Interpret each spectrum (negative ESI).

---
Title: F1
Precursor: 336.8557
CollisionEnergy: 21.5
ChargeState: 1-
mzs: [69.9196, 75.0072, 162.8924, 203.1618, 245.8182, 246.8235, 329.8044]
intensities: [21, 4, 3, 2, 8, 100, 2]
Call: Likely inorganic or metal-containing ion. (p = 0.80). Elutes at 1114 s.

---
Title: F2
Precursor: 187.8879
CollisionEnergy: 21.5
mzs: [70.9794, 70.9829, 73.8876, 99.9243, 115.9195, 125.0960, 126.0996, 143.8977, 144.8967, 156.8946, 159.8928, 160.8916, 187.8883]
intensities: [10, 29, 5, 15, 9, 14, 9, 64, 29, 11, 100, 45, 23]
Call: Likely inorganic or metal-containing ion. (p = 0.80). Elutes at 1116 s.

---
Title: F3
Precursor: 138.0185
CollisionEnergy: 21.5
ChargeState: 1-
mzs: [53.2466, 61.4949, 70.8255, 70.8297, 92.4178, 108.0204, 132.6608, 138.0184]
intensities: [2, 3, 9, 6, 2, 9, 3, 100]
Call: Likely inorganic or metal-containing ion. A better scan would help confirm this. (p = 0.78). Elutes at 1117 s.

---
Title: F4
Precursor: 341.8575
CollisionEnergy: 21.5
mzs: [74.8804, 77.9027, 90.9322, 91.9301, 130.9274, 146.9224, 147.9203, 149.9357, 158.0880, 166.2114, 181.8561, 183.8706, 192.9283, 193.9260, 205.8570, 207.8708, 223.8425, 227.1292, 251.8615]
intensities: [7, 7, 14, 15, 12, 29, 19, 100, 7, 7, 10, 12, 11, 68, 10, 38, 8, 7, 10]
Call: Likely inorganic or metal-containing ion. (p = 0.80). Elutes at 1119 s.

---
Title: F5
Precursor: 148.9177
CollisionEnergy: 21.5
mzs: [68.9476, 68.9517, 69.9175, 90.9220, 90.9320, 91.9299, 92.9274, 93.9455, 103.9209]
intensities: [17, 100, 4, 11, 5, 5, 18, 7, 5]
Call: Likely inorganic or metal-containing ion. (p = 0.80) The spectrum may be mixed. Elutes at 1119 s.

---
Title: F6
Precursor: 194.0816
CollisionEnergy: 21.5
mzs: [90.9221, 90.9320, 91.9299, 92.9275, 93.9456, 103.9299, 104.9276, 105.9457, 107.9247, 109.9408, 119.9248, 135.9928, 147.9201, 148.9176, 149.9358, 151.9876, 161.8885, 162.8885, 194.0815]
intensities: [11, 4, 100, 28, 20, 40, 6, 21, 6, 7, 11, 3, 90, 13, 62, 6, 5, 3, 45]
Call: Likely inorganic or metal-containing ion. (p = 0.80) The spectrum may be mixed. Elutes at 1119 s.

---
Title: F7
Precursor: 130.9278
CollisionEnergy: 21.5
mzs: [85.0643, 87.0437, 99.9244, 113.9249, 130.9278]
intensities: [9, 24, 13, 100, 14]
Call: Likely inorganic or metal-containing ion. (p = 0.80). Elutes at 1120 s.

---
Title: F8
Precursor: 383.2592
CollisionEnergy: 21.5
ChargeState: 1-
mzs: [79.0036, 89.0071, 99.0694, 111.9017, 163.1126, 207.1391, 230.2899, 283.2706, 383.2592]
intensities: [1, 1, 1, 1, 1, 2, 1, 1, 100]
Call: Composition C25H35O3-; not identified further. A better scan would help confirm this. Elutes at 1120 s.

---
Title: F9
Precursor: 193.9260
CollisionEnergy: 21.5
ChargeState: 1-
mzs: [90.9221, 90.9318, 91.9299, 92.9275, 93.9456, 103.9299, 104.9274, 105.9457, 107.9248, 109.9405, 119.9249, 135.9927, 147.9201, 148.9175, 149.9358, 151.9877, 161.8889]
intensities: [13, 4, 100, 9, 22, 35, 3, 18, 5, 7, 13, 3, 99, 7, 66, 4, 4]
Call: Likely inorganic or metal-containing ion. (p = 0.80). Elutes at 1123 s.

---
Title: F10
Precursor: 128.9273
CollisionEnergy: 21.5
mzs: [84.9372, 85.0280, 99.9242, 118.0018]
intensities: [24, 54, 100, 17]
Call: Likely inorganic or metal-containing ion. A better scan would help confirm this. (p = 0.78) The spectrum may be mixed. Elutes at 1123 s.

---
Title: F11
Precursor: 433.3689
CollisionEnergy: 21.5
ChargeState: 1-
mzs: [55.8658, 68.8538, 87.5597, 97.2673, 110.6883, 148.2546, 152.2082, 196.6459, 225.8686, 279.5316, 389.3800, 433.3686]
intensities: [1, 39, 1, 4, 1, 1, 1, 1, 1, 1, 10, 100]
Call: Composition C28H49O3-; not identified further. A better scan would help confirm this. Elutes at 1124 s.

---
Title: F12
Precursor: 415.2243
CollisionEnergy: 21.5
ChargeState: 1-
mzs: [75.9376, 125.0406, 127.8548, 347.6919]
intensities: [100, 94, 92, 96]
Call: Best ion formula, uncertain: C23H31N2O5-. Some main peaks are unassigned, so the spectrum may be mixed. Elutes at 1124 s.

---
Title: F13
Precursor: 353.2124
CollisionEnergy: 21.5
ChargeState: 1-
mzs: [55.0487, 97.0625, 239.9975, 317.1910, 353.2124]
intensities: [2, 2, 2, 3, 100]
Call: Best ion formula, uncertain: C23H29O3-. Elutes at 1124 s.

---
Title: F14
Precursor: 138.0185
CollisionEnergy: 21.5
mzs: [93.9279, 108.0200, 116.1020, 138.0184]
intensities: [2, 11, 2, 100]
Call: Likely inorganic or metal-containing ion. A better scan would help confirm this. (p = 0.78). Elutes at 1139 s.

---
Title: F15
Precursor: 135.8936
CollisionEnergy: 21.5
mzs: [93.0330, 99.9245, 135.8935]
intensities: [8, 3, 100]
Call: Likely inorganic or metal-containing ion. A better scan would help confirm this. (p = 0.78). Elutes at 1148 s.

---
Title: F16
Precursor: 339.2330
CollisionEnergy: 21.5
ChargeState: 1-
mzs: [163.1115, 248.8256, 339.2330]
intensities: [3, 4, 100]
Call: Composition C23H31O2-; not identified further. Elutes at 1148 s.

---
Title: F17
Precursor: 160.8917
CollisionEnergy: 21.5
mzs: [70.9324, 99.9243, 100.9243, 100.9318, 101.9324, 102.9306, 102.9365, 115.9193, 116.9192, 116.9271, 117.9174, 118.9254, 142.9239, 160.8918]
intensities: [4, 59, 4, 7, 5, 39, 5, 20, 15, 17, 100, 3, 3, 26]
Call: Likely inorganic or metal-containing ion. (p = 0.80) The spectrum may be mixed. Elutes at 1150 s.

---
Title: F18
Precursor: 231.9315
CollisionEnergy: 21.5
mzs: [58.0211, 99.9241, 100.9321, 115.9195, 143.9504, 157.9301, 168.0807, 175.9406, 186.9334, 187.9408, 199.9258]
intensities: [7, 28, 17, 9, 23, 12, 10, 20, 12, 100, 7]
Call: Likely inorganic or metal-containing ion. (p = 0.80). Elutes at 1151 s.

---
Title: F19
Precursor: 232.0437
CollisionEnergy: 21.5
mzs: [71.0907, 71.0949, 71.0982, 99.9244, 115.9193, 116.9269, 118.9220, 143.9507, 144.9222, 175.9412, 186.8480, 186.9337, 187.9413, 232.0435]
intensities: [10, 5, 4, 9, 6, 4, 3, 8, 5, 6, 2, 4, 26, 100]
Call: Likely inorganic or metal-containing ion. (p = 0.80) The spectrum may be mixed. Elutes at 1151 s.

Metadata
Organism: Solanum lycopersicum
Acquired on: Thermo Q Exactive Plus Orbitrap
Treatment: hypoxia (48 h waterlogging)
Material: roots
Method: C30 reversed phase, negative mode
Extract: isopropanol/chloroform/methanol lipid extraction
Strain: Moneymaker
This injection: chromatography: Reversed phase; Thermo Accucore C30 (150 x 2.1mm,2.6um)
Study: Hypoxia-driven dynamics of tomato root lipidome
